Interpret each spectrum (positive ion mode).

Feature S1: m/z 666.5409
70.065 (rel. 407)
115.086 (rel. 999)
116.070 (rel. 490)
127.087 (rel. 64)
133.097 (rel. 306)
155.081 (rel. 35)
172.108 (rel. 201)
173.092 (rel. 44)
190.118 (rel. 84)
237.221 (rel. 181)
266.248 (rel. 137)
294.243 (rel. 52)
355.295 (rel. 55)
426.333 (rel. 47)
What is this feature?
Tentative composition C38H72N3O6+. Estimated probability 0.61. Retention time: 1203 s.
Peaks: 70.065: C4H8N+; 115.086: C5H11N2O+; 116.070: C5H10NO2+; 127.087: C6H11N2O+; 133.097: C5H13N2O2+; 172.108: C7H14N3O2+; 173.092: C7H13N2O3+; 190.118: C7H16N3O3+; 237.221: C16H29O+; 266.248: C17H32NO+; 294.243: C18H32NO2+; 355.295: C20H39N2O3+; 426.333: C23H44N3O4+

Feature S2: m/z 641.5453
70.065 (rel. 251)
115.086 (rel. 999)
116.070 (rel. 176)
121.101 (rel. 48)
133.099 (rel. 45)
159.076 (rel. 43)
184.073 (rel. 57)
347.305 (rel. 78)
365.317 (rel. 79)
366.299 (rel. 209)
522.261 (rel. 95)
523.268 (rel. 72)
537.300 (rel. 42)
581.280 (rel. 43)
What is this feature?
C37H73N2O6+; most likely C37H72N2O6 as [M+H]+. No structure assigned. Estimated probability 0.88. Retention time: 1210 s.
Structure candidates for C37H72N2O6 [M+H]+, most likely first: CC(C)CCCCCCCCCCCC(CC(=O)NC(CCCN)C(=O)O)OC(=O)CC(O)CCCCCCCCCC(C)C (in silico): 0.12; CC(C)CCCCCCCCCCCC(O)CC(=O)NC(CCCN)C(=O)OC(CCCCCCCCCC(C)C)CC(=O)O (in silico): 0.04; none of these: 0.84
Peaks: 70.065: C4H8N+; 115.086: C5H11N2O+; 116.070: C5H10NO2+; 121.101: C9H13+; 159.076: C6H11N2O3+; 347.305: C22H39N2O+; 365.317: C22H41N2O2+; 366.299: C22H40NO3+

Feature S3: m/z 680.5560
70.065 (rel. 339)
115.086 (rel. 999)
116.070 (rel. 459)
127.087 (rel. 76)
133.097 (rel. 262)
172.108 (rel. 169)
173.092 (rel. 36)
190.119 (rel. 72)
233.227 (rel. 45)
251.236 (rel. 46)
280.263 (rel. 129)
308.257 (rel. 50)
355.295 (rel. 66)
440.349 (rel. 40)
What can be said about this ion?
Tentative composition C39H74N3O6+. Estimated probability 0.58. Retention time: 1215 s.
Peaks: 70.065: C4H8N+; 115.086: C5H11N2O+; 116.070: C5H10NO2+; 127.087: C6H11N2O+; 133.097: C5H13N2O2+; 172.108: C7H14N3O2+; 190.119: C7H16N3O3+; 233.227: C17H29+; 251.236: C17H31O+; 280.263: C18H34NO+; 355.295: C20H39N2O3+; 440.349: C24H46N3O4+

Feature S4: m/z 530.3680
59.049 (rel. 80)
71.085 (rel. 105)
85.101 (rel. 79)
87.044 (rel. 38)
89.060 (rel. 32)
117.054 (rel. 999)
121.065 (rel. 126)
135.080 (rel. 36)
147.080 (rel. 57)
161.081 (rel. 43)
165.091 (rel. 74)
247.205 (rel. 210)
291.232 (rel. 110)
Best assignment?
Tentatively CCCCCCCCCc1ccc(OCCOCCOCCOCCOCCOCC(=O)OC)cc1 or a related isomer (C28H48O8, [M+NH4]+). Estimated probability 0.51. Retention time: 1216 s.
Structure candidates for C28H48O8 [M+NH4]+, most likely first: CCCCCCCCCc1ccc(OCCOCCOCCOCCOCCOCC(=O)OC)cc1: 0.27; CCCCCCC(C)(C)c1ccc(OCCOCCOCCOCCOCCOCC(=O)OC)cc1 (in silico): 0.09; none of these: 0.64
Peaks: 59.049: C3H7O+; 71.085: C5H11+; 85.101: C6H13+; 117.054: C5H9O3+; 121.065: C8H9O+; 147.080: C10H11O+; 161.081: C7H13O4+; 165.091: C10H13O2+; 247.205: C17H27O+; 291.232: C19H31O2+

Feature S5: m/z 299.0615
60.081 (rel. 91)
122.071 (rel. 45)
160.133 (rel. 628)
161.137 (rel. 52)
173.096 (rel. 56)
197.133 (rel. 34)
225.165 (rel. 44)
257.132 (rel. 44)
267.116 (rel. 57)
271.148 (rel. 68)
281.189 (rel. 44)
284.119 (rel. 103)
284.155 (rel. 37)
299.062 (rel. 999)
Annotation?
Low-mass fragments fit 60.081 C3H10N+. Retention time: 1220 s.

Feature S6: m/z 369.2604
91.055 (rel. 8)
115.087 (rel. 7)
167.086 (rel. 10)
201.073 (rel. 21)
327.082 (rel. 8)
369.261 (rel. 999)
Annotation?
C19H38NaO5+; most likely C19H38O5 as [M+Na]+. No structure assigned. Another ion of the same compound would help confirm this. Estimated probability 0.75. Retention time: 1221 s.
Peaks: 91.055: C7H7+; 201.073: C7H14NaO5+; 369.261: C19H38NaO5+ (precursor)

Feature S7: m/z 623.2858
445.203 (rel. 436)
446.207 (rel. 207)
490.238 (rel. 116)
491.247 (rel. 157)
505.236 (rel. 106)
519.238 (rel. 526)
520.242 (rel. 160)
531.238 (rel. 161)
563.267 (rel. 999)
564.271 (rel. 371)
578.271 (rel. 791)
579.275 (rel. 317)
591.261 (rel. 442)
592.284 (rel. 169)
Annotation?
C36H39N4O6+; most likely C36H38N4O6 as [M+H]+. No structure assigned. Retention time: 1230 s.

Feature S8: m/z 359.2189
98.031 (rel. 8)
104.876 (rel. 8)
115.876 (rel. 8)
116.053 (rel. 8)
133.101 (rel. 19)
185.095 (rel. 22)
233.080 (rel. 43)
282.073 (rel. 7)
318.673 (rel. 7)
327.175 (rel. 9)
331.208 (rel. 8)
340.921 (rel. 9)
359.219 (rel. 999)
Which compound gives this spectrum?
Ion formula C20H32NaO4+; adduct and structure open. A better scan would help confirm this. Retention time: 1231 s.

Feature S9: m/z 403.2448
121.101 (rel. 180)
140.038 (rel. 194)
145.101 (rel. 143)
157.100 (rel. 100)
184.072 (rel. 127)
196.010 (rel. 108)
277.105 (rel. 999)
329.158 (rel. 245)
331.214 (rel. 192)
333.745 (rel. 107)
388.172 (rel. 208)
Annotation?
Low-mass fragments fit 145.101 C11H13+, 121.101 C9H13+. Retention time: 1238 s.

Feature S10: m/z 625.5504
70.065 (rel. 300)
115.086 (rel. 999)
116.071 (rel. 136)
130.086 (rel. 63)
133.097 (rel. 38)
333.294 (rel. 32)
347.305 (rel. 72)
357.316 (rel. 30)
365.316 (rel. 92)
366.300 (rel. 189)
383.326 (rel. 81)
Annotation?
C37H73N2O5+; most likely C37H72N2O5 as [M+H]+. No structure assigned. Estimated probability 0.97. Retention time: 1238 s.
Structure candidates for C37H72N2O5 [M+H]+, most likely first: Ornithine-containing lipid, CC(C)CCCCCCCCCCCC(=O)OC(CCCCCCCCCCCC(C)C)CC(=O)NC(CCCN)C(=O)O: 0.13; none of these: 0.87
Peaks: 70.065: C4H8N+; 115.086: C5H11N2O+; 116.071: C5H10NO2+; 130.086: C6H12NO2+; 365.316: C22H41N2O2+; 366.300: C22H40NO3+; 383.326: C22H43N2O3+

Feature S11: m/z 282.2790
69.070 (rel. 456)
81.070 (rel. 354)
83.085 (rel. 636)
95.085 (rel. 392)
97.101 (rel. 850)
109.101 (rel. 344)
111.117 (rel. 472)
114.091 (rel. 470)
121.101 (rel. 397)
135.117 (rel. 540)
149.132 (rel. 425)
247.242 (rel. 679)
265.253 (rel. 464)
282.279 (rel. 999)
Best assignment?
Tentatively the lipid FA 18:1 amide (C18H35NO, [M+H]+). Estimated probability 0.52. Retention time: 1239 s.
Peaks: 69.070: C5H9+; 81.070: C6H9+; 83.085: C6H11+; 95.085: C7H11+; 97.101: C7H13+; 109.101: C8H13+; 111.117: C8H15+; 114.091: C6H12NO+; 121.101: C9H13+; 135.117: C10H15+; 149.132: C11H17+; 247.242: C18H31+ (H2O + NH3 lost); 265.253: C18H33O+ (NH3 lost); 282.279: C18H36NO+ (precursor)

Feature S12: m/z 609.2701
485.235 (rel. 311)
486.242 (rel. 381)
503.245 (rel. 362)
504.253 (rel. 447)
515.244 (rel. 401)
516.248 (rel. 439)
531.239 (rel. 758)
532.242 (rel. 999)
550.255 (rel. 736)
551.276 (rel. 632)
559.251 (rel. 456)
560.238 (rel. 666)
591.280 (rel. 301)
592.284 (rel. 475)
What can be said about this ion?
C35H37N4O6+; most likely C35H36N4O6 as [M+H]+. No structure assigned. Estimated probability 0.83. Retention time: 1241 s.
Peaks: 486.242: C34H32NO2+; 504.253: C34H34NO3+; 516.248: C30H34N3O5+ (C5H3NO lost); 531.239: C33H31N4O3+ (C2H6O3 lost); 532.242: C30H34N3O6+ (C5H3N lost); 550.255: C33H34N4O4+•; 551.276: C34H37N3O4+•

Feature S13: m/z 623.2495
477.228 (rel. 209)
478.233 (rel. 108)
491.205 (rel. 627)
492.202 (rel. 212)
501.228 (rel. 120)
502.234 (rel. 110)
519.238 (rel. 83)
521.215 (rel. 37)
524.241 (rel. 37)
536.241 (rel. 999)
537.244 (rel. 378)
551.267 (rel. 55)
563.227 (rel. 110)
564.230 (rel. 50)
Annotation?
Tentative composition C35H35N4O7+. Estimated probability 0.54. Retention time: 1242 s.
Structure candidates for C35H34N4O7 [M+H]+, most likely first: C=CC1=C(C)C2=NC1=CC1=NC(=CC3=NC4=C(C5=NC(=C2)C(C)C5CCC(=O)O)C(O)(C(=O)OC)OC(=O)C4=C3C)C(CC)=C1C (in silico): 0.12; none of these: 0.88
Peaks: 491.205: C29H31O7+; 492.202: C28H30NO7+; 502.234: C29H32N3O5+; 563.227: C33H31N4O5+ (C2H4O2 lost)

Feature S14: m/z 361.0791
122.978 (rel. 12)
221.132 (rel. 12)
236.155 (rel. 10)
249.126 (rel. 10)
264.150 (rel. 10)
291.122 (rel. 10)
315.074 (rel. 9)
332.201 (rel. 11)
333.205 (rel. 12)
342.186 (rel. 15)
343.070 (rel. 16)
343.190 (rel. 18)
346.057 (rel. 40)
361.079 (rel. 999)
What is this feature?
Precursor loses H2O to 343.070, CH2O2 to 315.074. Retention time: 1249 s.

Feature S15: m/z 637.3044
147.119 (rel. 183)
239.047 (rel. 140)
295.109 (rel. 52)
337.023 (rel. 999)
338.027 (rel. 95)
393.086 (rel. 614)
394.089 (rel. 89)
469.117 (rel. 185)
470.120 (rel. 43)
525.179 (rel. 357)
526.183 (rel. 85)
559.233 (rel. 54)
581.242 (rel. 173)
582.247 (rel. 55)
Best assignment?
Tentative composition C33H51O8P2+. Estimated probability 0.58. Retention time: 1253 s.
Structure candidates for C33H50O8P2 [M+H]+, most likely first: CC(C)(C)c1ccc(OP2(=O)OCC3(CO2)COP(=O)(Oc2ccc(C(C)(C)C)cc2C(C)(C)C)OC3)c(C(C)(C)C)c1: 0.47; none of these: 0.53
Peaks: 239.047: C11H12O4P+; 295.109: C15H20O4P+; 337.023: C11H15O8P2+; 393.086: C15H23O8P2+; 469.117: C21H27O8P2+; 525.179: C25H35O8P2+; 581.242: C29H43O8P2+ (C4H8 lost)

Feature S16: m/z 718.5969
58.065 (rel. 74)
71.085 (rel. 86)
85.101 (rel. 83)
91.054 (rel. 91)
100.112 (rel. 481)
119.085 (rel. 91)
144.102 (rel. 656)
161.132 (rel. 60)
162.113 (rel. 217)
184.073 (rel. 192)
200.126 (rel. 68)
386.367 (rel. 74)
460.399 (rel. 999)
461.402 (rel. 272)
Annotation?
Low-mass fragments fit 162.113 C7H16NO3+, 161.132 C12H17+, 144.102 C7H14NO2+, 119.085 C9H11+, 100.112 C6H14N+, 91.054 C7H7+, 85.101 C6H13+, 71.085 C5H11+, 58.065 C3H8N+. Retention time: 1255 s.

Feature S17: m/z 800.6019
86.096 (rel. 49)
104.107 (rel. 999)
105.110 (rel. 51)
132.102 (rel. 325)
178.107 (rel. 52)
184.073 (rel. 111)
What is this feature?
Tentative composition C48H82NO8+. Retention time: 1259 s.
Peaks: 86.096: C5H12N+; 104.107: C5H14NO+; 132.102: C6H14NO2+; 178.107: C7H16NO4+; 184.073: C9H12O4+•

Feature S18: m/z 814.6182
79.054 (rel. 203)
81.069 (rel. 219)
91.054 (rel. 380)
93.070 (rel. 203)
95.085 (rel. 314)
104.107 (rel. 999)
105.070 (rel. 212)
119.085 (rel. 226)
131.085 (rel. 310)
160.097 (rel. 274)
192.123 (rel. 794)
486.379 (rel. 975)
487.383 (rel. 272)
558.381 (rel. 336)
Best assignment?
Low-mass fragments fit 160.097 C7H14NO3+, 131.085 C10H11+, 119.085 C9H11+, 105.070 C8H9+, 104.107 C5H14NO+, 95.085 C7H11+, 93.070 C7H9+, 91.054 C7H7+, 81.069 C6H9+, 79.054 C6H7+. Commonly read as 104.107 (choline), 91.054 (benzyl or tropylium), though other structures fit. Retention time: 1259 s.

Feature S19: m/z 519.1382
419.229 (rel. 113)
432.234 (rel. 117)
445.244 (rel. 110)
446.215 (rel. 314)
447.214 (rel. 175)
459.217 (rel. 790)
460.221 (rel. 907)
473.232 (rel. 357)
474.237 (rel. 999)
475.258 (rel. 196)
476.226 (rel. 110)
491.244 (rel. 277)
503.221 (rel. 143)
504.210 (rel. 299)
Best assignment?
Likely siloxane background ion. A better scan would help confirm this. Estimated probability 0.93. Retention time: 1267 s.

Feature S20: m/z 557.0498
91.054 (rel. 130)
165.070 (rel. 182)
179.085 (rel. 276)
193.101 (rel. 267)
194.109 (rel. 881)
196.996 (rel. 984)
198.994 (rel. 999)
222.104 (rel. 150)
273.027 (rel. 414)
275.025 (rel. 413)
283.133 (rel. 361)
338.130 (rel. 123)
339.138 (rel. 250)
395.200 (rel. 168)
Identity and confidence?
Low-mass fragments fit 91.054 C7H7+. Retention time: 1271 s.

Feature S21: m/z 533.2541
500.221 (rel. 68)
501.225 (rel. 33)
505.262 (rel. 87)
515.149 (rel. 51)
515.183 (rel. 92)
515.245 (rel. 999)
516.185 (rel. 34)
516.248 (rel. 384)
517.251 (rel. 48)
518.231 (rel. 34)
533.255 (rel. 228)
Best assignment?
C33H33N4O3+; most likely C33H32N4O3 as [M+H]+. No structure assigned. A better scan would help confirm this. Estimated probability 0.75. Retention time: 1276 s.
Peaks: 515.245: C33H31N4O2+ (H2O lost); 533.255: C33H33N4O3+ (precursor)

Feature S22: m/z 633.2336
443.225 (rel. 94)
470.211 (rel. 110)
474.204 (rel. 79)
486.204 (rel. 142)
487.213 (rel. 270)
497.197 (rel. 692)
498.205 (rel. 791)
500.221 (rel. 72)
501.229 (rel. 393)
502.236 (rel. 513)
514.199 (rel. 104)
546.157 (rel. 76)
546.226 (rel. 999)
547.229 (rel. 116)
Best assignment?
Candidate ion formulas, none certain: C36H33N4O7+, score 0.08. Retention time: 1278 s.

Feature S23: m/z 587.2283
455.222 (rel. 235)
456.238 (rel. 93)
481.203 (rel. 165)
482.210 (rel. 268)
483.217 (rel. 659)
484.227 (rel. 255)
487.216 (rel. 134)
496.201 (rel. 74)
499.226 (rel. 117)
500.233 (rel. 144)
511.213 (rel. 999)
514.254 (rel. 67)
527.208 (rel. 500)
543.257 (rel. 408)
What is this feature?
Tentative composition C35H31N4O5+. Estimated probability 0.57. Retention time: 1280 s.
Structure candidates for C35H30N4O5 [M+H]+, most likely first: C=CC1=C(C)c2cc3[nH]c(cc4nc(c5c6[nH]c(cc1n2)c(C)c6C(O)=C5C(=O)OC)C(C=CC(=O)O)=C4C)c(C)c3C=C: 0.30; C=CC1=C(C)c2cc3[nH]c(c(C=CC4OO4)c3C)c3c4nc(cc5[nH]c(cc1n2)c(C)c5C=C)C(C)=C4C(=O)C3C(=O)OC: 0.11; none of these: 0.59
Peaks: 484.227: C34H30NO2+; 496.201: C33H26N3O2+ (C2H5NO3 lost); 499.226: C33H29N3O2+•; 500.233: C33H30N3O2+ (C2HNO3 lost); 511.213: C33H27N4O2+ (C2H4O3 lost); 527.208: C33H27N4O3+ (C2H4O2 lost)

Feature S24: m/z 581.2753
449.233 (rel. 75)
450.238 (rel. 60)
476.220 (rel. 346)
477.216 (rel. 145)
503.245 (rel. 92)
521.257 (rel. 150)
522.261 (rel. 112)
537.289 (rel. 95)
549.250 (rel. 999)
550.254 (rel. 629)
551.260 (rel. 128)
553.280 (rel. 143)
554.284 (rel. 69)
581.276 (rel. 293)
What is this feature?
C34H37N4O5+; most likely C34H36N4O5 as [M+H]+. No structure assigned. Estimated probability 0.80. Retention time: 1282 s.
Peaks: 449.233: C29H29N4O+; 450.238: C26H32N3O4+; 477.216: C31H29N2O3+; 522.261: C32H34N4O3+•; 549.250: C33H33N4O4+ (CH4O lost); 553.280: C33H37N4O4+ (CO lost); 581.276: C34H37N4O5+ (precursor)

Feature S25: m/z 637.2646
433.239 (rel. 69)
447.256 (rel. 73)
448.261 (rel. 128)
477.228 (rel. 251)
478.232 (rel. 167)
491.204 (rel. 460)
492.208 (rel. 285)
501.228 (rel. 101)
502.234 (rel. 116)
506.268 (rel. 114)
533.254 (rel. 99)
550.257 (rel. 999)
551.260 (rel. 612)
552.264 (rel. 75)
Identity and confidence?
Tentative composition C36H37N4O7+. This spectrum alone may not be enough to confirm it. Estimated probability 0.55. Retention time: 1286 s.
Peaks: 433.239: C29H29N4+; 448.261: C30H32N4+•; 478.232: C27H32N3O5+; 492.208: C34H26N3O+; 502.234: C29H32N3O5+; 506.268: C34H36NO3+; 550.257: C35H36NO5+ (CHN3O2 lost)

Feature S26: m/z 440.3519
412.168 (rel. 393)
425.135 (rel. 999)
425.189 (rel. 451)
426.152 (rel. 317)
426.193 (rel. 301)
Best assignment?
Ion formula C29H46NO2+; adduct and structure open. A better scan would help confirm this. Retention time: 1296 s.

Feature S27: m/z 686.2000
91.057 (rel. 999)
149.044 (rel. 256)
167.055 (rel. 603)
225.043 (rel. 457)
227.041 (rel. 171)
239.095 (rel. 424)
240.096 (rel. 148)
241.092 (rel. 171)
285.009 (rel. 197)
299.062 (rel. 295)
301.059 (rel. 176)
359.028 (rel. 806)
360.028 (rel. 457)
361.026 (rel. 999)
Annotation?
Low-mass fragments fit 149.044 C5H9O5+. Retention time: 1298 s.

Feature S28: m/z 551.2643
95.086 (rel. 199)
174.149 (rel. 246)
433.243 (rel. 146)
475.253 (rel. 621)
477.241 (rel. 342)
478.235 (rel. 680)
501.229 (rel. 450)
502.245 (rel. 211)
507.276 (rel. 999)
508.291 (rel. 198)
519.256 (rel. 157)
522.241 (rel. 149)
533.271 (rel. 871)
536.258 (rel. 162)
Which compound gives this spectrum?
Low-mass fragments fit 174.149 C9H20NO2+, 95.086 C7H11+. Retention time: 1302 s.

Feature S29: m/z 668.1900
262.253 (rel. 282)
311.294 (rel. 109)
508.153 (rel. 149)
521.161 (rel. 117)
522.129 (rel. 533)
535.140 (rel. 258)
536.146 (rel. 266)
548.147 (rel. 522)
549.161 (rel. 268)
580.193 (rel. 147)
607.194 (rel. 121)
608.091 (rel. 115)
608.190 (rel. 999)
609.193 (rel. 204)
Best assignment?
Precursor loses C5H8O4 to 536.146. Candidate ion formulas, none certain: C32H34N3O11S+, score 0.16. Retention time: 1303 s.

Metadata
Source given for the study: environmental samples
Acquired on: Q Exactive
Preparation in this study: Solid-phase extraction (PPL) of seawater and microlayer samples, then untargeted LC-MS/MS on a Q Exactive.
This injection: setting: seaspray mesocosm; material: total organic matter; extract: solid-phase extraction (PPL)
Dataset: Environmental MEtabolomics from SEASCAPE Ocean Seaspray Mesocosm Experiment 2019
Tags: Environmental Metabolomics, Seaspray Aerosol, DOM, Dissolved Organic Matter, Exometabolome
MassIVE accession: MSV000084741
